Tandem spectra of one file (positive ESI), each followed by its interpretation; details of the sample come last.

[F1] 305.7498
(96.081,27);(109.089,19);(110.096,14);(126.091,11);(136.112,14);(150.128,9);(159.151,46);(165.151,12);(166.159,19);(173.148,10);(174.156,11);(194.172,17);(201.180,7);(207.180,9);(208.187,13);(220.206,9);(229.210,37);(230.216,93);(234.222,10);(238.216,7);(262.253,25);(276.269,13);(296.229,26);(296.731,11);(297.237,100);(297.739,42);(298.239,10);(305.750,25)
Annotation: By mass alone: 96.081 C6H10N+. Retention 488 s.

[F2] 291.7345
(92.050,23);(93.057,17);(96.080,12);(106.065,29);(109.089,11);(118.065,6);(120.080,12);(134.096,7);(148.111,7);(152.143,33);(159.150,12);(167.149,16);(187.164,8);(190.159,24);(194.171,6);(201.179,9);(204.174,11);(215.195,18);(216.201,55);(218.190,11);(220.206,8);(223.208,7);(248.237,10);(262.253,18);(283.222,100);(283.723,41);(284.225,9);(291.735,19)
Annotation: Not annotated. Retention 488 s.

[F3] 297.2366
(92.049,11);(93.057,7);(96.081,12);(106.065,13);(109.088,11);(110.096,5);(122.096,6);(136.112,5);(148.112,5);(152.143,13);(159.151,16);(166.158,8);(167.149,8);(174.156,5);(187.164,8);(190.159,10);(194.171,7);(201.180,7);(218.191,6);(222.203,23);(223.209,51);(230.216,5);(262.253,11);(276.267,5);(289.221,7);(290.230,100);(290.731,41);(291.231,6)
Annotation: By mass alone: 152.143 C10H18N+, 136.112 C9H14N+, 122.096 C8H12N+, 96.081 C6H10N+, 92.049 C6H6N+. Retention 488 s.

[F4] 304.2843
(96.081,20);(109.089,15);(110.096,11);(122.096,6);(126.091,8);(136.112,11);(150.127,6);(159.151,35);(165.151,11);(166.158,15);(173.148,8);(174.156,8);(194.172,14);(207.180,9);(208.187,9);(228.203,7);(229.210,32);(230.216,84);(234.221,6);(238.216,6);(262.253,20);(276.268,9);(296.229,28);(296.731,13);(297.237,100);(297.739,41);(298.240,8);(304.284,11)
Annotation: Ion formula probably C17H38NO3+. This scan alone may not settle the call. Much of the strong signal is not assigned to this ion. Retention 489 s.

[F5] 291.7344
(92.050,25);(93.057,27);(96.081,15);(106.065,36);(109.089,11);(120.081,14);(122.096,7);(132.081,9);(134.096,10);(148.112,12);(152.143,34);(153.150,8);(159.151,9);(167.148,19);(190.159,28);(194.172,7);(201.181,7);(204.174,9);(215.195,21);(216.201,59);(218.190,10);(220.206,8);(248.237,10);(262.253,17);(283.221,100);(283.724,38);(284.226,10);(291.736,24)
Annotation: Unassigned. Retention 489 s.

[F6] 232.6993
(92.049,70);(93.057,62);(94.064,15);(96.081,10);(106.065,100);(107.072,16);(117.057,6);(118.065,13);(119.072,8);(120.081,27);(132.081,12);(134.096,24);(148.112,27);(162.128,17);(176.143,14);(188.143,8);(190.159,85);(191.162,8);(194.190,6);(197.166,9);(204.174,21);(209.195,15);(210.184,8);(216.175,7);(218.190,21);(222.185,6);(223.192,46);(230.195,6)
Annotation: No annotation. Retention 492 s.

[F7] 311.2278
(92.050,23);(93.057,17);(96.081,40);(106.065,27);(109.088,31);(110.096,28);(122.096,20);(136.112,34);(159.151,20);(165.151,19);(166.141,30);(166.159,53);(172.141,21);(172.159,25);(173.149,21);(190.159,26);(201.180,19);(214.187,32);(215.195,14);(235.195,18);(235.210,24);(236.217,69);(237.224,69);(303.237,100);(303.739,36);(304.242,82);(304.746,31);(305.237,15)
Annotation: By mass alone: 166.159 C11H20N+, 136.112 C9H14N+, 122.096 C8H12N+, 110.096 C7H12N+, 106.065 C7H8N+, 96.081 C6H10N+, 92.050 C6H6N+. Retention 493 s.

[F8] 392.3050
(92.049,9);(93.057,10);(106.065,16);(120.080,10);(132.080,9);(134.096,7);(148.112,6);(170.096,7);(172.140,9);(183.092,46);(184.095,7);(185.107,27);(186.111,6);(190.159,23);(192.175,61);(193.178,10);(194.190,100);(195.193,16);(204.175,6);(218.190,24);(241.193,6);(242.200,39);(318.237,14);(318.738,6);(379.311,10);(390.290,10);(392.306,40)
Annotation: By mass alone: 148.112 C10H14N+, 134.096 C9H12N+, 132.080 C9H10N+, 106.065 C7H8N+, 92.049 C6H6N+. Retention 493 s.

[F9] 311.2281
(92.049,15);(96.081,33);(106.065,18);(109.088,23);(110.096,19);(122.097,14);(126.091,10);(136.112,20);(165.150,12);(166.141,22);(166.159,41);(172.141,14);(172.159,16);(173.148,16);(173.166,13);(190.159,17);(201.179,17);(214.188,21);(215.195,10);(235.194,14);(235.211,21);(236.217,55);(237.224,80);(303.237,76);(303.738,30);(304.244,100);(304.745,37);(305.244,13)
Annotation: By mass alone: 173.166 C9H21N2O+, 166.159 C11H20N+, 136.112 C9H14N+, 122.097 C8H12N+, 110.096 C7H12N+, 106.065 C7H8N+, 96.081 C6H10N+, 92.049 C6H6N+. Retention 495 s.

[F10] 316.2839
(81.070,4) "C6H9+";(92.050,8) "C6H6N+";(93.057,6);(94.065,4) "C6H8N+";(95.086,4) "C7H11+";(96.081,4) "C6H10N+";(106.065,11) "C7H8N+";(109.088,4);(110.096,3) "C7H12N+";(120.081,4);(132.081,3);(134.097,5) "C9H12N+ (C9H26O3 lost)";(148.111,4) "C10H14N+ (C8H24O3 lost)";(190.159,10);(204.175,3);(218.191,5) "C15H24N+ (C3H14O3 lost)";(237.223,7);(238.215,6) "C15H28NO+ (C3H10O2 lost)";(242.219,3);(242.723,16);(243.224,5);(280.263,11) "C18H34NO+ (2 H2O lost)";(298.275,14) "C18H36NO2+ (H2O lost)";(298.310,5);(305.239,4);(309.236,3);(310.245,9);(316.285,100) "precursor"
Annotation: Ion formula probably C18H38NO3+. (p = 0.59). Retention 495 s.
Structure candidates for C18H37NO3 [M+H]+, most likely first: Prosopine, CC(O)CCCCCCCCCCC1CCC(O)C(CO)N1: 10%; not listed: 90%

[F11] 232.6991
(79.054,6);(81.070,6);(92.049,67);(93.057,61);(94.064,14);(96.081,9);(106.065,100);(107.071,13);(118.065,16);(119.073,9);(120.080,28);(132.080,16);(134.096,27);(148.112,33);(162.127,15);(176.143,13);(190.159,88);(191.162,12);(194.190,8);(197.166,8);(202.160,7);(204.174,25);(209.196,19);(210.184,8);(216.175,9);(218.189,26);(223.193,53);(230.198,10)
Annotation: Not annotated. Retention 496 s.

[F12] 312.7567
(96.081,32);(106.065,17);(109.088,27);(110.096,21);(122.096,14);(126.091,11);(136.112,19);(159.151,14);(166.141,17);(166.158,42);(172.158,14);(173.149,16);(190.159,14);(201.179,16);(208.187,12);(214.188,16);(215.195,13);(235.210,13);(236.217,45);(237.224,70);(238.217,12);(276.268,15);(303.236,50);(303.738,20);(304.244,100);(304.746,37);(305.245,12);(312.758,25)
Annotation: By mass alone: 110.096 C7H12N+, 106.065 C7H8N+, 96.081 C6H10N+. Retention 496 s.

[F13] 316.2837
(81.070,4) "C6H9+";(92.050,5) "C6H6N+";(93.057,4);(93.069,2) "C7H9+";(94.065,3) "C6H8N+";(95.086,3) "C7H11+";(96.081,4) "C6H10N+";(105.069,3) "C8H9+";(106.065,8) "C7H8N+";(120.080,2);(132.081,2);(148.112,2) "C10H14N+ (C8H24O3 lost)";(190.159,5);(204.175,2);(218.191,3) "C15H24N+ (C3H14O3 lost)";(237.225,5);(238.215,3) "C15H28NO+ (C3H10O2 lost)";(242.723,11);(243.224,3);(250.254,2) "C17H32N+ (CH6O3 lost)";(280.264,9) "C18H34NO+ (2 H2O lost)";(298.275,15) "C18H36NO2+ (H2O lost)";(298.311,2);(299.278,3);(305.241,2);(309.237,2);(310.245,6);(316.285,100) "precursor"
Annotation: Ion formula probably C18H38NO3+. (p = 0.83). Retention 496 s.
Structure candidates for C18H37NO3 [M+H]+, most likely first: Prosopine, CC(O)CCCCCCCCCCC1CCC(O)C(CO)N1: 32%; not listed: 68%

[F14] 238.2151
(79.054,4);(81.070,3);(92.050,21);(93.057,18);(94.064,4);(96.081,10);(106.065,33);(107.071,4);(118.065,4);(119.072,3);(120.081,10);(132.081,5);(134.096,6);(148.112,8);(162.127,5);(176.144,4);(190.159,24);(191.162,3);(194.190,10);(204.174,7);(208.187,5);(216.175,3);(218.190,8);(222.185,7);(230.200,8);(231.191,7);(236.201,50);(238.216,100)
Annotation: Candidate ion formulas, none certain: C15H28NO+ (70% of fragment height). Top candidate: [M+H]+ of C15H27NO. Assuming C15H28NO+: assigned ions: 222.185 C14H24NO+, 204.174 C14H22N+, 194.190 C13H24N+, 176.144 C12H18N+, 106.065 C7H8N+, 96.081 C6H10N+, 94.064 C6H8N+, 92.050 C6H6N+, 81.070 C6H9+, 79.054 C6H7+. Retention 496 s.

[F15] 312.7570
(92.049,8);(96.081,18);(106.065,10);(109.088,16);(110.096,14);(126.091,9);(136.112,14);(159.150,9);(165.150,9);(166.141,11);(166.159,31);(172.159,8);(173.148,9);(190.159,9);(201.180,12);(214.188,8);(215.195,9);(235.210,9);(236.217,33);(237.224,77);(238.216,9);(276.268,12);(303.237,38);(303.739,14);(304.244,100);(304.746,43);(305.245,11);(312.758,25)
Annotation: By mass alone: 110.096 C7H12N+, 106.065 C7H8N+, 96.081 C6H10N+, 92.049 C6H6N+. Retention 498 s.

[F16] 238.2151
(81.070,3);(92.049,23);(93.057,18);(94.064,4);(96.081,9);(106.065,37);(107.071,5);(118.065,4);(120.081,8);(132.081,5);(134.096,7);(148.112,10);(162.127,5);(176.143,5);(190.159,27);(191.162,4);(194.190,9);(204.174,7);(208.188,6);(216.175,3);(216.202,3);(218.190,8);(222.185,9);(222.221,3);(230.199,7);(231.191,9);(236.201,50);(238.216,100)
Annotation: Candidate ion formulas, none certain: C15H28NO+ (69% of fragment height). Top candidate: [M+H]+ of C15H27NO. Assuming C15H28NO+: assigned ions: 222.185 C14H24NO+, 204.174 C14H22N+, 194.190 C13H24N+, 176.143 C12H18N+, 106.065 C7H8N+, 96.081 C6H10N+, 94.064 C6H8N+, 92.049 C6H6N+, 81.070 C6H9+. Retention 498 s.

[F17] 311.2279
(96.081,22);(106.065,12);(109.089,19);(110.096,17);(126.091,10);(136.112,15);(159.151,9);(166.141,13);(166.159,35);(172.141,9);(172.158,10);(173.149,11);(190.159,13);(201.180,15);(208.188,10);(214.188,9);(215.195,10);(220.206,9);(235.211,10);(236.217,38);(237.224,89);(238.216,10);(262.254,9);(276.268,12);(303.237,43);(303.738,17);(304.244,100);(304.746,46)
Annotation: By mass alone: 166.159 C11H20N+, 136.112 C9H14N+, 110.096 C7H12N+, 96.081 C6H10N+. Retention 499 s.

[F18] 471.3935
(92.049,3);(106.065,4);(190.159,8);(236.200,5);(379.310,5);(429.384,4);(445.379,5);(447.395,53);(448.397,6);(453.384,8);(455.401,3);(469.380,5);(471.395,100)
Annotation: Ion formula probably C30H51N2O2+. This ion alone may not settle the call. Retention 499 s.

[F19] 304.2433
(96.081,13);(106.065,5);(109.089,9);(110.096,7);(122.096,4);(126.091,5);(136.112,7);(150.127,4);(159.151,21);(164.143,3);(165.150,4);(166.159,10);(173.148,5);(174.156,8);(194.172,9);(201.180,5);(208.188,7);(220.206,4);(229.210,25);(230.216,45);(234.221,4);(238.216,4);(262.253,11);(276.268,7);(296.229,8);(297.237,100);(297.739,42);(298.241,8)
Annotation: Losses from the precursor: C2H5NO2 to 229.210. By mass alone: 96.081 C6H10N+. Retention 502 s.

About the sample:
Source: Xestospongia (sponge)
Study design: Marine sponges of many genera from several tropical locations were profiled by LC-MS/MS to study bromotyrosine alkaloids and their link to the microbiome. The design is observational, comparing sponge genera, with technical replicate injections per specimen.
Run details: setting: Solomon Islands; material: frozen sponge tissue; extract: dichloromethane-methanol (1:1); method: C18 reversed phase, positive ESI, Bruker ImpactII Qq-TOF
Project: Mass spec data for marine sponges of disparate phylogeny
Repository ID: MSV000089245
